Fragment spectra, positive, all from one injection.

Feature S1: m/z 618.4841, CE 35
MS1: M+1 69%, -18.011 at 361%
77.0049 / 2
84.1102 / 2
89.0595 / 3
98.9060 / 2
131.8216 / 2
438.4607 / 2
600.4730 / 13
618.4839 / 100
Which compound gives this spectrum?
Losses from the precursor: H2O to 600.4730. Low-mass fragments fit 89.0595 C4H9O2+. Candidate ion formulas, none certain: C36H64N3O5+, score 0.38. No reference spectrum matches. RT = 4.7 min

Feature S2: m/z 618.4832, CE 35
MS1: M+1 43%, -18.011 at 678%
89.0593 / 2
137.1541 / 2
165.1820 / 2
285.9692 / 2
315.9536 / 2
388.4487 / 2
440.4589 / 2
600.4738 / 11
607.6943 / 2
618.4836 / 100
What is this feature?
Low-mass fragments fit 89.0593 C4H9O2+. Candidate ion formulas, none certain: C34H69NO6P+, score 0.58; C36H64N3O5+, score 0.41. The first would be C34H68NO6P as [M+H]+. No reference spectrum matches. RT = 4.6 min

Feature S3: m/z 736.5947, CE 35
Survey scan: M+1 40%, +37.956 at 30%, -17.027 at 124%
86.0963 / 98 C5H12N+
231.1703 / 100 C11H23N2O3+
245.1859 / 32 C12H25N2O3+
461.4106 / 53 C27H58O3P+
489.4055 / 55 C28H58O4P+
588.4736 / 25 C33H67NO5P+
606.4828 / 48 C33H69NO6P+
620.4976 / 24
691.5726 / 38 C38H80N2O6P+ loss of CH3NO
719.5654 / 41
Best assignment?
Best ion formula, uncertain: C39H83N3O7P+. Another ion of the same compound would help confirm this. Confidence 0.72. RT = 4.6 min

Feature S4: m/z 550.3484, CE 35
73.0283 / 6 C3H5O2+
89.0595 / 33 C4H9O2+
133.0857 / 18
177.1118 / 5 C8H17O4+
281.0394 / 36
337.1020 / 52 C11H23NaO8P+
393.1655 / 100 C15H31NaO8P+
449.2279 / 58 C19H39NaO8P+
505.2908 / 39 C23H47NaO8P+ loss of C2H7N
550.3468 / 4 C25H54NNaO8P+ precursor
Identity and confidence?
Best ion formula, uncertain: C25H54NNaO8P+. Another ion of the same compound would help confirm this. Confidence 0.52. The spectrum may be mixed. RT = 4.6 min

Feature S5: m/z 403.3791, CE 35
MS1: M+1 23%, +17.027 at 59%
71.0854 / 100 C5H11+
85.1011 / 43 C6H13+
319.2746 / 16
328.8630 / 25
374.1191 / 19
394.0099 / 18
Identity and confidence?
The ion is C24H51O4+. This scan alone may not settle the call. Confidence 0.92. RT = 4.6 min.
Possible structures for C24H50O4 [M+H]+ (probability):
  2-[2-(2-octadecoxyethoxy)ethoxy]ethanol, CCCCCCCCCCCCCCCCCCOCCOCCOCCO, p=10%
  2,2-didecoxybutane-1,3-diol, CCCCCCCCCCOC(CO)(OCCCCCCCCCC)C(C)O, p=6%
  1-(1-hydroxydodecylperoxy)dodecan-1-ol, CCCCCCCCCCCC(O)OOC(O)CCCCCCCCCCC, p=4%
  not listed, p=80%

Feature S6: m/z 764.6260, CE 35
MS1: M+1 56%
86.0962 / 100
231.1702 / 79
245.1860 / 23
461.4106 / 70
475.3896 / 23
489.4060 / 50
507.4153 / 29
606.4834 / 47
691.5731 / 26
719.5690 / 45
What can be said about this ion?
Losses from the precursor: C2H7N to 719.5690. Low-mass fragments fit 86.0962 C5H12N+. No formula scored well. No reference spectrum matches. RT = 4.6 min

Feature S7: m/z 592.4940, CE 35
87.0439 / 27 C4H7O2+
89.0596 / 80
104.1069 / 16
133.0858 / 52
177.1122 / 30
211.1328 / 23 C12H19O3+
221.1375 / 15
275.2001 / 17 C18H27O2+
293.2111 / 100 C18H29O3+
311.2218 / 44 C18H31O4+
Annotation?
Best ion formula, uncertain: C36H66NO5+. Confidence 0.82. The spectrum may be mixed. RT = 4.7 min

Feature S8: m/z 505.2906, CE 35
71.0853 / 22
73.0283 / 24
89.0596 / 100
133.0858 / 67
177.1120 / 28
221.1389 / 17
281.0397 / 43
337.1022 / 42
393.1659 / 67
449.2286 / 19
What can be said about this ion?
Candidate ion formulas, none certain: C27H41N2O7+, score 0.55. If C27H41N2O7+: peaks explained: 449.2286 C23H33N2O7+, 393.1659 C19H25N2O7+, 337.1022 C15H17N2O7+, 281.0397 C11H9N2O7+, 73.0283 C3H5O2+, 71.0853 C5H11+. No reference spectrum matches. The spectrum may be mixed. RT = 4.6 min

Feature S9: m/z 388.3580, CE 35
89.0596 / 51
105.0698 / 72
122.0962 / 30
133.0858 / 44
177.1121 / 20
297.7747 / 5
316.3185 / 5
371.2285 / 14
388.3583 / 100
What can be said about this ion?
Low-mass fragments fit 122.0962 C8H12N+, 105.0698 C8H9+, 89.0596 C4H9O2+. No formula scored well. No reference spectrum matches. The spectrum may be mixed. RT = 4.6 min

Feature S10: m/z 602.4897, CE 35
85.1011 / 4 C6H13+
87.0439 / 3 C4H7O2+
89.0596 / 34
133.0858 / 23
134.0889 / 4
177.1121 / 9
234.1459 / 3
497.3538 / 5
584.4789 / 5 C36H62N3O3+ loss of H2O
602.4899 / 100 C36H64N3O4+ precursor
Identity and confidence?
Ion C36H64N3O4+, likely [M+H]+ of C36H63N3O4; structure open. This scan alone may not settle the call. Confidence 0.85. The spectrum may be mixed. RT = 4.7 min

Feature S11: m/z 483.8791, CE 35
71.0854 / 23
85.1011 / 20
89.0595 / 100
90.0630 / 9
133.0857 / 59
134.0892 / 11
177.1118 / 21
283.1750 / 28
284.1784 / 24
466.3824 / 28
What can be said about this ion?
Low-mass fragments fit 89.0595 C4H9O2+, 85.1011 C6H13+, 71.0854 C5H11+. No formula scored well. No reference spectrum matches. The spectrum may be mixed. RT = 4.7 min

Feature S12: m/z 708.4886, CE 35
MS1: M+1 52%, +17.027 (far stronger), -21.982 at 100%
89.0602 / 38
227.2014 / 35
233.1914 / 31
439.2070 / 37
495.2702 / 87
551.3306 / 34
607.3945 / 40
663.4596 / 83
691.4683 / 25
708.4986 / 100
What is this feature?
Low-mass fragments fit 89.0602 C4H9O2+. No formula scored well. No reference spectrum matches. RT = 4.6 min

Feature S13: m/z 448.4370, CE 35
71.0854 / 65 C5H11+
85.1010 / 35 C6H13+
89.0595 / 100
133.0857 / 40
177.1120 / 19
239.8158 / 15
267.7496 / 15
301.7314 / 14
414.7823 / 16
Annotation?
Tentatively 2-[2-(2-icosoxyethoxy)ethoxy]ethanol, CCCCCCCCCCCCCCCCCCCCOCCOCCOCCO or a related isomer (C26H54O4, [M+NH4]+). Confidence 0.64. The spectrum may be mixed. RT = 4.7 min.
Possible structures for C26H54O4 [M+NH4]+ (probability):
  2-[2-(2-icosoxyethoxy)ethoxy]ethanol, CCCCCCCCCCCCCCCCCCCCOCCOCCOCCO, p=64%
  not listed, p=36%

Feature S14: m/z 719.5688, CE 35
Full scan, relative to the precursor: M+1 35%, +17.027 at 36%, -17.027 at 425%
86.0969 / 16 C5H12N+
125.0008 / 8
133.0868 / 4
154.9929 / 3
184.0745 / 100 C12H10NO+
231.1710 / 4
461.4147 / 3
681.3279 / 2
701.5648 / 2
719.5782 / 5
What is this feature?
Ion C39H80N2O7P+, likely [M+H]+ of C39H79N2O7P; structure open. Confidence 0.89. RT = 4.7 min

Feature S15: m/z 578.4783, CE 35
87.0439 / 6 C4H7O2+
89.0595 / 20
95.0853 / 3 C7H11+
133.0858 / 13
135.1168 / 2 C10H15+
137.1328 / 2 C10H17+
177.1118 / 5
542.4577 / 7 C35H60NO3+ loss of 2 H2O
560.4670 / 14 C35H62NO4+ loss of H2O
578.4784 / 100 C35H64NO5+ precursor
What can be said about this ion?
Best ion formula, uncertain: C35H64NO5+. Confidence 0.61. The spectrum may be mixed. RT = 4.7 min.
Possible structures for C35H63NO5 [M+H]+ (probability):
  35-Amino-30,31,32,33,34-bacteriohopanepentol, CC(C(O)C(O)C(O)C(O)C(O)CN)C1CCC2(C)C1CCC1(C)C2CCC2C3(C)CCCC(C)(C)C3CCC21C, p=6%
  CC1(C)CCCC2(C)C1CCC1(C)C2CCC2C3(C)CCC(C(CO)CC(O)C(O)C(O)C(O)CN)C3CCC21C, p=5%
  not listed, p=89%

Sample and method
Organism: Homo sapiens
Instrument: Obitrap ID-X Tribrid
Sample: decomposition stage: Skeletonised; method: reversed-phase C18, positive ESI, lipidomics; time: 834 days post-mortem; clinical group: deceased body donor; material: tibial bone
Project: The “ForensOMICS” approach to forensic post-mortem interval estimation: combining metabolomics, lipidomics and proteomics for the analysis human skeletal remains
